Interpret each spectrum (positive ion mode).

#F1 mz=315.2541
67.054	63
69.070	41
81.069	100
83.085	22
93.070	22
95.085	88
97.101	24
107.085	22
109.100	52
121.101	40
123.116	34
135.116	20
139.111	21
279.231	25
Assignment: Tentatively the lipid FA 18:1;O2 (C18H34O4, [M+H]+). Confidence 0.54.
Peak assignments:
279.231 = C18H31O2+ (2 H2O lost)
139.111 = C9H15O+ (C9H20O3 lost)
135.116 = C10H15+ (C8H20O4 lost)
123.116 = C9H15+ (C9H20O4 lost)
121.101 = C9H13+ (C9H22O4 lost)
109.100 = C8H13+
107.085 = C8H11+
97.101 = C7H13+
95.085 = C7H11+
93.070 = C7H9+
83.085 = C6H11+
81.069 = C6H9+
69.070 = C5H9+
67.054 = C5H7+

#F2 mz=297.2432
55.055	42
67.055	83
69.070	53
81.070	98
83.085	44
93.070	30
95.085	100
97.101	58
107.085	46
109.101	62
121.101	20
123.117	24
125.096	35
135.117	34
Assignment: Tentatively the lipid FA 18:1;O2 (C18H34O4, [M+H-H2O]+). Confidence 0.54.
Peak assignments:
135.117 = C10H15+ (C8H18O3 lost)
125.096 = C8H13O+ (C10H20O2 lost)
123.117 = C9H15+ (C9H18O3 lost)
121.101 = C9H13+ (C9H20O3 lost)
109.101 = C8H13+ (C10H20O3 lost)
107.085 = C8H11+ (C10H22O3 lost)
97.101 = C7H13+
95.085 = C7H11+
93.070 = C7H9+
83.085 = C6H11+
81.070 = C6H9+
69.070 = C5H9+
67.055 = C5H7+
55.055 = C4H7+

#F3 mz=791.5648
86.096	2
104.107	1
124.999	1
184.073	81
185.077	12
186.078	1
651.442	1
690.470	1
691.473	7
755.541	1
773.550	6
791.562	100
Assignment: Probably PC 34:2;O2, C42H80NO10P, as [M+H]+. What was isolated is the M+1 isotope of that ion. Confidence 0.83.

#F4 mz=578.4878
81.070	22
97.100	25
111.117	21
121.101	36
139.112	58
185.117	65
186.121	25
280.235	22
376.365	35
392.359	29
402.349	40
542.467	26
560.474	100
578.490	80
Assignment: Losses from the precursor: H2O to 560.474. Low-mass fragments fit 139.112 C9H15O+, 121.101 C9H13+, 111.117 C8H15+, 97.100 C7H13+, 81.070 C6H9+.

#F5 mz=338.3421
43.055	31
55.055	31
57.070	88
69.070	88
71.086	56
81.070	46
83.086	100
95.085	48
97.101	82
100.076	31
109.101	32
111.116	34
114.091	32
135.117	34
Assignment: C22H44NO+; most likely C22H43NO as [M+H]+. No structure assigned. Class: Fatty Acyls. Confidence 0.93.
Peak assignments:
135.117 = C10H15+
114.091 = C6H12NO+
111.116 = C8H15+
109.101 = C8H13+
100.076 = C5H10NO+
97.101 = C7H13+
95.085 = C7H11+
83.086 = C6H11+
81.070 = C6H9+
71.086 = C5H11+
69.070 = C5H9+
57.070 = C4H9+
55.055 = C4H7+
43.055 = C3H7+

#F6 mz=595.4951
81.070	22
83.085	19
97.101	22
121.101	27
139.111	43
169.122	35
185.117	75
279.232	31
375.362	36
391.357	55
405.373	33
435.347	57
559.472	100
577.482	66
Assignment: C36H67O6+; most likely C36H66O6 as [M+H]+. No structure assigned. Confidence 0.71.
Peak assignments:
577.482 = C36H65O5+ (H2O lost)
559.472 = C36H63O4+ (2 H2O lost)
435.347 = C27H47O4+ (C9H20O2 lost)
405.373 = C27H49O2+ (C9H18O4 lost)
391.357 = C26H47O2+
375.362 = C26H47O+
279.232 = C18H31O2+
185.117 = C10H17O3+
169.122 = C10H17O2+
139.111 = C9H15O+
121.101 = C9H13+
97.101 = C7H13+
83.085 = C6H11+
81.070 = C6H9+
Chance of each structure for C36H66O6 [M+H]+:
CCCCCCC1C=CC(CCCCCCCC(=O)O)C(C(O)C(O)CCCCCCCC(=O)O)C1CCCCCC (in silico): 0.10
CCCCCCC(O)CC=CCCCCCCC(C(=O)O)C(=CCCCCCCCCO)CCCCCCCC(=O)O: 0.05
CCCCCCC(O)CC=CCCCCCCC(C(=O)O)C(=CCC(O)CCCCCC)CCCCCCCC(=O)O: 0.04
other: 0.81

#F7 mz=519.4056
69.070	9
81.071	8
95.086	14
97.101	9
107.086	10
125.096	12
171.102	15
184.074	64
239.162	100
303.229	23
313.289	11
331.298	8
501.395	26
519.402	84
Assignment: Low-mass fragments fit 171.102 C9H15O3+, 97.101 C7H13+, 95.086 C7H11+, 69.070 C5H9+.

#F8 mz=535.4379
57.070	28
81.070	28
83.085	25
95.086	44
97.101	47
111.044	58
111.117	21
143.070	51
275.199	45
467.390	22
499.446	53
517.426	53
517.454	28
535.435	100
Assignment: Losses from the precursor: H2O to 517.426. Low-mass fragments fit 143.070 C7H11O3+, 111.117 C8H15+, 111.044 C6H7O2+, 97.101 C7H13+, 95.086 C7H11+, 83.085 C6H11+, 81.070 C6H9+, 57.070 C4H9+.

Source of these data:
Organism or sample type: Homo sapiens
MS platform: 6545 Q-TOF LC/MS
Dose: 10 uL injection
Dataset: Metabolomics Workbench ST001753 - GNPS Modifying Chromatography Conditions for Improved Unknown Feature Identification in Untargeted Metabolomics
